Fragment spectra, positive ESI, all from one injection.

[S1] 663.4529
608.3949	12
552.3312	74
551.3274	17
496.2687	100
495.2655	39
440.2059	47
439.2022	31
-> Composition C42H64O4P+; not identified further. Observed at 719 s.

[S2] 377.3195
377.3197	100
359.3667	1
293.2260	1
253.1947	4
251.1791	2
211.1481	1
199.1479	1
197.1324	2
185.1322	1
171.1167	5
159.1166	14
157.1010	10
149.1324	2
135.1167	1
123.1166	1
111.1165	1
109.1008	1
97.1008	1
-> Ion formula probably C28H41+. Observed at 720 s.
Assigned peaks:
  97.1008 C7H13+
  109.1008 C8H13+
  111.1165 C8H15+
  123.1166 C9H15+
  135.1167 C10H15+
  149.1324 C11H17+
  157.1010 C12H13+
  159.1166 C12H15+
  171.1167 C13H15+
  185.1322 C14H17+ (loss of C14H24)
  197.1324 C15H17+ (loss of C13H24)
  199.1479 C15H19+ (loss of C13H22)
  211.1481 C16H19+ (loss of C12H22)
  251.1791 C19H23+ (loss of C9H18)
  253.1947 C19H25+ (loss of C9H16)
  293.2260 C22H29+ (loss of C6H12)
  377.3197 C28H41+ (precursor)

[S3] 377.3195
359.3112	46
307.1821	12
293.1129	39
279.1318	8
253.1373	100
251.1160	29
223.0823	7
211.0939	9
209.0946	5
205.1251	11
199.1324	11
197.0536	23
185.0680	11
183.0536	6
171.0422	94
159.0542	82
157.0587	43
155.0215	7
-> Ion formula probably C28H41+. A better scan would help confirm this. Much of the strong signal is not assigned to this ion. Observed at 720 s.

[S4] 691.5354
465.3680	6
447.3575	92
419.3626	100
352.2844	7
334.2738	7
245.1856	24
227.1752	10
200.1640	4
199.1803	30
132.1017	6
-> Ion formula probably C39H71N4O6+. Observed at 721 s.
Assigned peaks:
  132.1017 C6H14NO2+
  199.1803 C11H23N2O+
  200.1640 C11H22NO2+
  227.1752 C12H23N2O2+
  245.1856 C12H25N2O3+
  334.2738 C21H36NO2+
  352.2844 C21H38NO3+
  419.3626 C26H47N2O2+
  447.3575 C27H47N2O3+
  465.3680 C27H49N2O4+

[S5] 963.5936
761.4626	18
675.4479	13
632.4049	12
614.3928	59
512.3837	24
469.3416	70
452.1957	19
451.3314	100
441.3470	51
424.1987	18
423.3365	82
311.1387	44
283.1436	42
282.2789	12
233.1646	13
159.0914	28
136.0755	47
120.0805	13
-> By mass alone: 159.0914 C10H11N2+, 136.0755 C8H10NO+, 120.0805 C8H10N+. Possible markers: 159.0914 (tryptophan immonium), 136.0755 (tyrosine immonium). Observed at 722 s.

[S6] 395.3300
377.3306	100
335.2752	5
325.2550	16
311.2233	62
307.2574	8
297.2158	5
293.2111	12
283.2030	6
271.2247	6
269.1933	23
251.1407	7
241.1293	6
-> Composition C28H43O+; not identified further. A better scan would help confirm this. Much of the strong signal is not assigned to this ion. Observed at 723 s.

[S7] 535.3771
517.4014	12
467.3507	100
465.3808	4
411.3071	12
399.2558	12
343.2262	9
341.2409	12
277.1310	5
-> Ion formula probably C35H51O4+. Class: Prenol lipids. A better scan would help confirm this. Observed at 724 s.
Assigned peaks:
  343.2262 C22H31O3+ (loss of C13H20O)
  467.3507 C31H47O3+ (loss of C4H4O)

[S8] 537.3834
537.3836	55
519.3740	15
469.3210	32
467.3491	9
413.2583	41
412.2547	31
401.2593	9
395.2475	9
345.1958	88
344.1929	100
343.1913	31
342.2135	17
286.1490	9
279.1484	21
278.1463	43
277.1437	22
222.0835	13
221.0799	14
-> Ion formula probably C35H51O4+. The selected precursor is its M+2 isotope peak. Observed at 724 s.

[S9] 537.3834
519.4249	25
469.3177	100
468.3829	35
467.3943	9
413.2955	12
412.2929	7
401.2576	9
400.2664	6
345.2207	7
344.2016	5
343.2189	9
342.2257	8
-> Ion formula probably C35H51O4+. The selected precursor is its M+2 isotope peak. Observed at 724 s.

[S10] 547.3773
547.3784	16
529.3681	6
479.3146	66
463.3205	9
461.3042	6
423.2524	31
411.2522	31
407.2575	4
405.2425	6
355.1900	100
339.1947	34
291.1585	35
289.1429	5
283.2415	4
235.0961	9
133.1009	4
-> Ion formula probably C36H51O4+. Another ion of the same compound would help confirm this. Observed at 726 s.
Assigned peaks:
  133.1009 C10H13+
  235.0961 C13H15O4+
  283.2415 C21H31+
  289.1429 C17H21O4+
  291.1585 C17H23O4+
  339.1947 C22H27O3+
  355.1900 C22H27O4+ (loss of C14H24)
  405.2425 C27H33O3+ (loss of C9H18O)
  407.2575 C27H35O3+ (loss of C9H16O)
  411.2522 C26H35O4+ (loss of C10H16)
  423.2524 C27H35O4+ (loss of C9H16)
  461.3042 C31H41O3+ (loss of C5H10O)
  463.3205 C31H43O3+ (loss of C5H8O)
  479.3146 C31H43O4+ (loss of C5H8)
  529.3681 C36H49O3+ (loss of H2O)
  547.3784 C36H51O4+ (precursor)

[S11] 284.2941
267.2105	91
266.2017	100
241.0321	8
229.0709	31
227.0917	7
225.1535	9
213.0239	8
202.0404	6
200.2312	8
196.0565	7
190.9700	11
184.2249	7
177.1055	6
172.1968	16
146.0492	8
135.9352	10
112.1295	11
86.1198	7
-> Ion formula probably C18H38NO+. Much of the strong signal is not assigned to this ion. Observed at 728 s.

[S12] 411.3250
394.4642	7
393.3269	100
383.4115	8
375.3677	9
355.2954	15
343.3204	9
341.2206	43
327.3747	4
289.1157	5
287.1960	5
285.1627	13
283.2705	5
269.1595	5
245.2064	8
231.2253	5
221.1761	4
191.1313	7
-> Composition C28H43O2+; not identified further. Another ion of the same compound would help confirm this. Much of the strong signal is not assigned to this ion. Observed at 728 s.

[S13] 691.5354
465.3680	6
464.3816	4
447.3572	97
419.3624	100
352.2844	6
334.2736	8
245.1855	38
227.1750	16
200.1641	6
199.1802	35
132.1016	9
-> Ion formula probably C39H71N4O6+. Observed at 729 s.
Assigned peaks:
  132.1016 C6H14NO2+
  199.1802 C11H23N2O+
  200.1641 C11H22NO2+
  227.1750 C12H23N2O2+
  245.1855 C12H25N2O3+
  334.2736 C21H36NO2+
  352.2844 C21H38NO3+
  419.3624 C26H47N2O2+
  447.3572 C27H47N2O3+
  465.3680 C27H49N2O4+

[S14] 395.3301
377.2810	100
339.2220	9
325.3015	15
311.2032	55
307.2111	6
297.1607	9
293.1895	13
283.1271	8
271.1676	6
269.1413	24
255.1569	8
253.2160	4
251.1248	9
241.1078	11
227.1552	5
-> Composition C28H43O+; not identified further. A better scan would help confirm this. Much of the strong signal is not assigned to this ion. Observed at 732 s.

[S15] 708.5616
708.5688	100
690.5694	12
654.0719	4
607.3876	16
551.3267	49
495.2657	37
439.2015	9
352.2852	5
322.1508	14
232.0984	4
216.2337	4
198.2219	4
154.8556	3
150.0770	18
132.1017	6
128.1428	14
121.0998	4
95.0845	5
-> By mass alone: 150.0770 C6H8N5+, 132.1017 C6H14NO2+, 128.1428 C8H18N+. Observed at 732 s.

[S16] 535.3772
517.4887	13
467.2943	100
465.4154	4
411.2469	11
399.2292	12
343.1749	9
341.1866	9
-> Ion formula probably C35H51O4+. A better scan would help confirm this. Much of the strong signal is not assigned to this ion. Observed at 733 s.

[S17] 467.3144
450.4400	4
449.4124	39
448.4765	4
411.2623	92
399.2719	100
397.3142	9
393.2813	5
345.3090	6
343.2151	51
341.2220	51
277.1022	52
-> Ion formula probably C30H43O4+. A better scan would help confirm this. Much of the strong signal is not assigned to this ion. Observed at 733 s.

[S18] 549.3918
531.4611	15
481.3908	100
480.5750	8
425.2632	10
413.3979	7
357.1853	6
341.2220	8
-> Ion formula probably C36H53O4+. A better scan would help confirm this. Much of the strong signal is not assigned to this ion. Observed at 733 s.

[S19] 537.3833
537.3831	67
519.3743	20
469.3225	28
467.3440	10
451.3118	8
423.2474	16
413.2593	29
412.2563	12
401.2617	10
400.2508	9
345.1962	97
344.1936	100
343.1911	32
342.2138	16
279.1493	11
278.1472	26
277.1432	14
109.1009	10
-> Ion formula probably C35H51O4+. The selected precursor is its M+2 isotope peak. Observed at 735 s.

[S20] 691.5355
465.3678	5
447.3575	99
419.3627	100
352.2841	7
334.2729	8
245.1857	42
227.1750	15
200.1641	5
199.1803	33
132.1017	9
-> Ion formula probably C39H71N4O6+. Observed at 738 s.
Assigned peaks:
  132.1017 C6H14NO2+
  199.1803 C11H23N2O+
  200.1641 C11H22NO2+
  227.1750 C12H23N2O2+
  245.1857 C12H25N2O3+
  334.2729 C21H36NO2+
  352.2841 C21H38NO3+
  419.3627 C26H47N2O2+
  447.3575 C27H47N2O3+
  465.3678 C27H49N2O4+

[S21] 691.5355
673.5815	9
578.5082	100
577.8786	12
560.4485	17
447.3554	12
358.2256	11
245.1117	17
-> Reads as inorganic or metal-containing ion. A better scan would help confirm this. Observed at 739 s.

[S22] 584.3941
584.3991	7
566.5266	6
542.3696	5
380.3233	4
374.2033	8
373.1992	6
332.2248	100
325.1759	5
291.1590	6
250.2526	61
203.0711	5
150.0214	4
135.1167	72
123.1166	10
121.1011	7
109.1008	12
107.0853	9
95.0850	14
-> By mass alone: 135.1167 C10H15+, 123.1166 C9H15+, 121.1011 C9H13+, 109.1008 C8H13+, 107.0853 C8H11+, 95.0850 C7H11+. Observed at 739 s.

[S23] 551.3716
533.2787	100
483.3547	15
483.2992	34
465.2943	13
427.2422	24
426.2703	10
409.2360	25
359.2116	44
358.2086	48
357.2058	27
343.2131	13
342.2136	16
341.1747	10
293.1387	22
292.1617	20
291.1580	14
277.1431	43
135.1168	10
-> By mass alone: 135.1168 C10H15+. Observed at 739 s.

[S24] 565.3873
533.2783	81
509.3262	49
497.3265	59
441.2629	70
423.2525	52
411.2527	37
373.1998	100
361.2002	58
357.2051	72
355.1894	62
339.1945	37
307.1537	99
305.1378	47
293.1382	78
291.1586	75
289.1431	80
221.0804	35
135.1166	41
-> Neutral losses: C4H8 to 509.3262, C5H8 to 497.3265. By mass alone: 135.1166 C10H15+. Observed at 741 s.

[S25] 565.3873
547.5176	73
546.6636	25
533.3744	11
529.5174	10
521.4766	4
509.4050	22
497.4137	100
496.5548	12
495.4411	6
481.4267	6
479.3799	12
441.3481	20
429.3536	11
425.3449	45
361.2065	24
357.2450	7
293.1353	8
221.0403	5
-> Ion formula probably C36H53O5+. A better scan would help confirm this. Much of the strong signal is not assigned to this ion. Observed at 741 s.

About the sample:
Source given for the study: soil microbial community
Mass spectrometer: LTQ Orbitrap Velos Pro
Time: 10 min after wet-up
Treatment: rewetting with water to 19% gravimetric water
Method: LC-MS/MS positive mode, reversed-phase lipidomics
Material: arid grassland soil
Dataset: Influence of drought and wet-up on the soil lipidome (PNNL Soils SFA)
